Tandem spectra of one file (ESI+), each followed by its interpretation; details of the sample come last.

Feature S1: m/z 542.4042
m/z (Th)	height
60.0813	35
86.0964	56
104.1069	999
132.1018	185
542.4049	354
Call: Candidate ion formulas, none certain: C30H56NO7+ 0.74. If C30H56NO7+: fragment formulas: 132.1018 C6H14NO2+, 104.1069 C5H14NO+, 86.0964 C5H12N+. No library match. RT = 424 s

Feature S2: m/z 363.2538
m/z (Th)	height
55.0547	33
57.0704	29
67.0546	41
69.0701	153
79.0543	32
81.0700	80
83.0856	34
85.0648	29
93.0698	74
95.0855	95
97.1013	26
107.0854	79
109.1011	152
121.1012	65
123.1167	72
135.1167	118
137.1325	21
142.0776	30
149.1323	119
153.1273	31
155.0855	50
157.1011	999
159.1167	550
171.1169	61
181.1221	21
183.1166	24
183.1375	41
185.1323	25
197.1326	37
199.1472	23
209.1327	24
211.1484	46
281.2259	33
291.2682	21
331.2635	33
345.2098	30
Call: Tentative composition C22H35O4+. A better scan would help confirm this. RT = 425 s.
Peak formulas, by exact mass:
  183.1375 C11H19O2+
  171.1169 C13H15+
  159.1167 C12H15+
  157.1011 C12H13+
  155.0855 C12H11+
  149.1323 C11H17+
  135.1167 C10H15+
  123.1167 C9H15+
  121.1012 C9H13+
  109.1011 C8H13+
  107.0854 C8H11+
  95.0855 C7H11+
  93.0698 C7H9+
  81.0700 C6H9+
  69.0701 C5H9+
  67.0546 C5H7+

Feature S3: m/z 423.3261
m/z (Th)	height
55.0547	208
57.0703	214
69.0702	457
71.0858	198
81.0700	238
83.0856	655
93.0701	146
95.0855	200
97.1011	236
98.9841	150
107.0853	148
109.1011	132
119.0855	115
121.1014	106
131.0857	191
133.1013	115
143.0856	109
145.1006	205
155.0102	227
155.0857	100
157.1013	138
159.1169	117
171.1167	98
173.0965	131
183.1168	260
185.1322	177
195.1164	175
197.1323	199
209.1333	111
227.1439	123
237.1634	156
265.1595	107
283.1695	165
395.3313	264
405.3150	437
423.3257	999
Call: Likely formula C29H46O4 ([M+H-2H2O]+, ion C29H43O2+). RT = 427 s.
Peak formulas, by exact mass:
  423.3257 C29H43O2+ (precursor)
  405.3150 C29H41O+
  395.3313 C28H43O+
  283.1695 C19H23O2+
  237.1634 C18H21+
  197.1323 C15H17+
  195.1164 C15H15+
  185.1322 C14H17+
  183.1168 C14H15+
  173.0965 C12H13O+
  171.1167 C13H15+
  159.1169 C12H15+
  157.1013 C12H13+
  155.0857 C12H11+
  145.1006 C11H13+
  143.0856 C11H11+
  133.1013 C10H13+
  131.0857 C10H11+
  121.1014 C9H13+
  119.0855 C9H11+
  109.1011 C8H13+
  107.0853 C8H11+
  97.1011 C7H13+
  95.0855 C7H11+
  93.0701 C7H9+
  83.0856 C6H11+
  81.0700 C6H9+
  71.0858 C5H11+
  69.0702 C5H9+
  57.0703 C4H9+
  55.0547 C4H7+

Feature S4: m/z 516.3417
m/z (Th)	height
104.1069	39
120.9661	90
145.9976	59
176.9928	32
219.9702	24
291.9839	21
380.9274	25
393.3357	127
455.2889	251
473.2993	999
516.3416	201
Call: Likely the lipid LPE O-20:1 (C25H52NO6P, [M+Na]+). RT = 428 s.
Peak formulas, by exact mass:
  516.3416 C25H52NNaO6P+ (precursor)
  473.2993 C23H47NaO6P+
  455.2889 C23H45NaO5P+
  145.9976 C2H6NNaO3P+

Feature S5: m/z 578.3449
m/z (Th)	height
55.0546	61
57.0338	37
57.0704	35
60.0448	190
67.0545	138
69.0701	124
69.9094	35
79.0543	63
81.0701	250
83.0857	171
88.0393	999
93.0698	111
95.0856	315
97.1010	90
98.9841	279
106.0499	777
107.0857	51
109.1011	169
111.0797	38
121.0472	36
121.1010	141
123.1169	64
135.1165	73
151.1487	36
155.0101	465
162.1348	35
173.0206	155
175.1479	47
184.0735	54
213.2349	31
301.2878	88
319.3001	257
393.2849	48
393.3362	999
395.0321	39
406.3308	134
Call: A weak lead: LPS 22:2, C28H52NO9P, [M+H]+. RT = 428 s.
Peak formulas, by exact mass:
  406.3308 C25H44NO3+
  393.3362 C25H45O3+
  319.3001 C22H39O+
  301.2878 C22H37+
  184.0735 C5H15NO4P+
  175.1479 C13H19+
  173.0206 C3H10O6P+
  155.0101 C3H8O5P+
  135.1165 C10H15+
  123.1169 C9H15+
  121.1010 C9H13+
  109.1011 C8H13+
  107.0857 C8H11+
  106.0499 C3H8NO3+
  98.9841 H4O4P+
  97.1010 C7H13+
  95.0856 C7H11+
  93.0698 C7H9+
  88.0393 C3H6NO2+
  83.0857 C6H11+
  81.0701 C6H9+
  79.0543 C6H7+
  69.0701 C5H9+
  67.0545 C5H7+
  60.0448 C2H6NO+
  55.0546 C4H7+

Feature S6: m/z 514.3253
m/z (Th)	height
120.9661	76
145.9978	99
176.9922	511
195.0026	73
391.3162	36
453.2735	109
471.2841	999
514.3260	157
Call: Likely the lipid LPE O-20:2 (C25H50NO6P, [M+Na]+). RT = 429 s.
Peak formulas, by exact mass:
  514.3260 C25H50NNaO6P+ (precursor)
  471.2841 C23H45NaO6P+
  453.2735 C23H43NaO5P+
  195.0026 C3H9NaO6P+
  176.9922 C3H7NaO5P+
  145.9978 C2H6NNaO3P+

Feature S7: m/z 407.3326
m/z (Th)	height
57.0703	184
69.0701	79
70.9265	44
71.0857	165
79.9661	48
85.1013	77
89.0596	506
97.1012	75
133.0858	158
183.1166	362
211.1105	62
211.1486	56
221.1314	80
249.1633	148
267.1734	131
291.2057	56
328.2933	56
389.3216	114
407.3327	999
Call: Neutral losses: H2O to 389.3216. Low-mass fragments fit 133.0858 C6H13O3+, 97.1012 C7H13+, 89.0596 C4H9O2+, 85.1013 C6H13+, 71.0857 C5H11+, 69.0701 C5H9+, 57.0703 C4H9+. Formula: undetermined. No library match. RT = 430 s

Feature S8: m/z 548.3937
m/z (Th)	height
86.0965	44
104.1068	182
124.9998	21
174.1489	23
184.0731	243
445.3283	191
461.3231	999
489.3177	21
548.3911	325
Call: Tentative composition C32H54NO6+. This ion alone may not settle the call. RT = 431 s

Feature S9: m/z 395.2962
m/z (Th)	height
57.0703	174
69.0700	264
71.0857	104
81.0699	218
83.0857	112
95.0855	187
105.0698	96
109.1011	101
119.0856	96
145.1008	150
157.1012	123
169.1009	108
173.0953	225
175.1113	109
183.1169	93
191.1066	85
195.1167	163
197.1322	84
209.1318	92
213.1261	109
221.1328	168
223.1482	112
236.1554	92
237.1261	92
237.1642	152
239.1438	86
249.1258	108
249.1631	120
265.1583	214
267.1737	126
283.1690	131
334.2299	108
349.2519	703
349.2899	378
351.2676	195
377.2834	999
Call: Neutral losses: CH2O2 to 349.2899. Low-mass fragments fit 169.1009 C13H13+, 157.1012 C12H13+, 145.1008 C11H13+, 119.0856 C9H11+, 109.1011 C8H13+, 105.0698 C8H9+, 95.0855 C7H11+, 83.0857 C6H11+, 81.0699 C6H9+, 71.0857 C5H11+, 69.0700 C5H9+. Formula: undetermined. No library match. RT = 433 s

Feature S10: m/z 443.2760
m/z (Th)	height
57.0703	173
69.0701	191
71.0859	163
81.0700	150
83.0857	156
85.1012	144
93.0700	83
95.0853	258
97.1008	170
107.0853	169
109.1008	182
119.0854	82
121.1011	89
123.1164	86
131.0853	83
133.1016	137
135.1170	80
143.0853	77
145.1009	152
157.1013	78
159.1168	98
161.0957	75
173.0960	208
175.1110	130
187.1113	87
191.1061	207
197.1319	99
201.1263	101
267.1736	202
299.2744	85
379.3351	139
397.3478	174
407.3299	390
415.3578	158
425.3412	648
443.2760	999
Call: Low-mass fragments fit 161.0957 C11H13O+, 159.1168 C12H15+, 157.1013 C12H13+, 145.1009 C11H13+, 143.0853 C11H11+, 135.1170 C10H15+, 131.0853 C10H11+, 123.1164 C9H15+, 121.1011 C9H13+, 119.0854 C9H11+, 109.1008 C8H13+, 107.0853 C8H11+, 97.1008 C7H13+, 95.0853 C7H11+, 93.0700 C7H9+, 85.1012 C6H13+, 83.0857 C6H11+, 81.0700 C6H9+, 71.0859 C5H11+, 69.0701 C5H9+. Formula: undetermined. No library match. RT = 434 s

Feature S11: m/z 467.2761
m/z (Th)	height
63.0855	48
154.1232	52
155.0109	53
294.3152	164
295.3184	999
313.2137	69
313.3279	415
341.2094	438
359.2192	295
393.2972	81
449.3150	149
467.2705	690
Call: The ion is C27H40NaO5+. This ion alone may not settle the call. RT = 435 s

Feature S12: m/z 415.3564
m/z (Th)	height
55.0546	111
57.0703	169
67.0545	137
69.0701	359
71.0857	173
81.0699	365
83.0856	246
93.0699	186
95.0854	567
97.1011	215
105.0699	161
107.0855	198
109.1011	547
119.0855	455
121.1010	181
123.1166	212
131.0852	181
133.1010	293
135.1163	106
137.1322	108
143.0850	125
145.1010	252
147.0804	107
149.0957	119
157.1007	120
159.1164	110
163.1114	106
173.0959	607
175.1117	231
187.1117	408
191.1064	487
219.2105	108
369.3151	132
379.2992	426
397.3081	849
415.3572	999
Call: Tentative composition C28H47O2+. RT = 436 s.
Chance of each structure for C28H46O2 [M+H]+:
  24-methylenecholest-4-ene-3beta,6beta-diol, C=C(CCC(C)C1CCC2C3CC(O)C4=CC(O)CCC4(C)C3CCC12C)C(C)C, p=0.08
  C=C1C(=CC=C2CCCC3(C)C2CCC3C(C)CCC(C)C(C)C)CC(O)CC1O, p=0.05
  24-methylene-cholest-5-en-3beta,19-diol, C=C(CCC(C)C1CCC2C3CC=C4CC(O)CCC4(CO)C3CCC12C)C(C)C, p=0.05
  something else, p=0.82
Peak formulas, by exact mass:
  415.3572 C28H47O2+ (precursor)
  369.3151 C26H41O+
  219.2105 C16H27+
  191.1064 C12H15O2+
  187.1117 C13H15O+
  175.1117 C12H15O+
  173.0959 C12H13O+
  163.1114 C11H15O+
  159.1164 C12H15+
  157.1007 C12H13+
  149.0957 C10H13O+
  147.0804 C10H11O+
  145.1010 C11H13+
  143.0850 C11H11+
  137.1322 C10H17+
  135.1163 C10H15+
  133.1010 C10H13+
  131.0852 C10H11+
  123.1166 C9H15+
  121.1010 C9H13+
  119.0855 C9H11+
  109.1011 C8H13+
  107.0855 C8H11+
  105.0699 C8H9+
  97.1011 C7H13+
  95.0854 C7H11+
  93.0699 C7H9+
  83.0856 C6H11+
  81.0699 C6H9+
  71.0857 C5H11+
  69.0701 C5H9+
  67.0545 C5H7+
  57.0703 C4H9+
  55.0546 C4H7+

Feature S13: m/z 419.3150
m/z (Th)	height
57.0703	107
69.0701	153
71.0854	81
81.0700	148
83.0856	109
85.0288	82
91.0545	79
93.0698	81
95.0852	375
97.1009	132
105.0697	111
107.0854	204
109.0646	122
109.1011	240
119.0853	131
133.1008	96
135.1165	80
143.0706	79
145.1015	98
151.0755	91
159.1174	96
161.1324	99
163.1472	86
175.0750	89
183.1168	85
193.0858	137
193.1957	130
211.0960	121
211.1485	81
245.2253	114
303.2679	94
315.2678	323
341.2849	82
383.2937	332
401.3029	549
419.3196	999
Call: Neutral losses: 2 H2O to 383.2937. Low-mass fragments fit 161.1324 C12H17+, 151.0755 C9H11O2+, 145.1015 C11H13+, 143.0706 C7H11O3+, 135.1165 C10H15+, 133.1008 C10H13+, 119.0853 C9H11+, 109.1011 C8H13+, 109.0646 C7H9O+, 107.0854 C8H11+, 105.0697 C8H9+, 97.1009 C7H13+, 95.0852 C7H11+, 93.0698 C7H9+, 91.0545 C7H7+, 83.0856 C6H11+, 81.0700 C6H9+, 71.0854 C5H11+, 69.0701 C5H9+, 57.0703 C4H9+. Formula: undetermined. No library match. RT = 436 s

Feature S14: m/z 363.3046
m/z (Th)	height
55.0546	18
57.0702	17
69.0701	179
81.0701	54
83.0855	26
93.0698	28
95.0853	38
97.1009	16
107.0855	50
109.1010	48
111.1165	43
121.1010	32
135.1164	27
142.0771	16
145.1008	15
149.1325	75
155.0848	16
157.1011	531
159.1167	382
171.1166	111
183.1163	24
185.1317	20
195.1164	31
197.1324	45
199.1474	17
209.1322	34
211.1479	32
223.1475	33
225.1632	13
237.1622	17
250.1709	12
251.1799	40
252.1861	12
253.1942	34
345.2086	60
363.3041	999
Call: Tentative composition C27H39+. RT = 436 s.
Peak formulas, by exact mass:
  363.3041 C27H39+ (precursor)
  253.1942 C19H25+
  251.1799 C19H23+
  223.1475 C17H19+
  211.1479 C16H19+
  209.1322 C16H17+
  197.1324 C15H17+
  195.1164 C15H15+
  183.1163 C14H15+
  171.1166 C13H15+
  159.1167 C12H15+
  157.1011 C12H13+
  149.1325 C11H17+
  135.1164 C10H15+
  121.1010 C9H13+
  111.1165 C8H15+
  109.1010 C8H13+
  107.0855 C8H11+
  95.0853 C7H11+
  93.0698 C7H9+
  83.0855 C6H11+
  81.0701 C6H9+
  69.0701 C5H9+

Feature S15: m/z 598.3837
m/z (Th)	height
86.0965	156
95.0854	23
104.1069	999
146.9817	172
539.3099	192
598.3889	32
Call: Likely the lipid PC O-22:2 (C30H58NO7P, [M+Na]+). RT = 438 s.
Peak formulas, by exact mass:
  598.3889 C30H58NNaO7P+ (precursor)
  539.3099 C27H49NaO7P+
  146.9817 C2H5NaO4P+
  104.1069 C5H14NO+
  86.0965 C5H12N+

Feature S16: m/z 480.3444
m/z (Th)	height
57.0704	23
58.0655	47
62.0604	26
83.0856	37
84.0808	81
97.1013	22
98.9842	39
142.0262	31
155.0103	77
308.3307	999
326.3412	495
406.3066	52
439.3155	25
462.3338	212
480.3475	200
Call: Likely the lipid LPE O-19:1 (C24H50NO6P, [M+H]+). RT = 438 s.
Peak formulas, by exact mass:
  480.3475 C24H51NO6P+ (precursor)
  462.3338 C24H49NO5P+
  406.3066 C21H45NO4P+
  326.3412 C21H44NO+
  308.3307 C21H42N+
  155.0103 C3H8O5P+
  84.0808 C5H10N+
  58.0655 C3H8N+

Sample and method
Source given for the study: environmental samples
MS platform: Q Exactive
Method: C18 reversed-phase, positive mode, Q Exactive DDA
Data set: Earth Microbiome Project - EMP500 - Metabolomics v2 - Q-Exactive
